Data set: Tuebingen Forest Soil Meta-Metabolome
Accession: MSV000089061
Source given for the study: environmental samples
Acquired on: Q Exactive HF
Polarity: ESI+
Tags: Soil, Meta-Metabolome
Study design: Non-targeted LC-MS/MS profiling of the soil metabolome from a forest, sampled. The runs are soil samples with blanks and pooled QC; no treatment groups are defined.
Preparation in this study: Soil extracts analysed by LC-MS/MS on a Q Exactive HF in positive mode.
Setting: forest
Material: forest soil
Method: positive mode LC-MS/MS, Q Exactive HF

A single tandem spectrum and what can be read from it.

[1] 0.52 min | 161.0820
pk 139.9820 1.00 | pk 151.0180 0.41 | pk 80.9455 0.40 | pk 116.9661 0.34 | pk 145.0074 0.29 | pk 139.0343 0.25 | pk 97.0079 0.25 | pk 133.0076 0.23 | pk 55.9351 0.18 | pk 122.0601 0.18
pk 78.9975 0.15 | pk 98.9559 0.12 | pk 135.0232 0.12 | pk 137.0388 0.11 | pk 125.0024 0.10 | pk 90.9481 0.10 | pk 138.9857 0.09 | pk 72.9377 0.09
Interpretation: Ion formula C8H9N4+; adduct and structure open. A better scan would help confirm this. Much of the strong signal is not assigned to this ion.
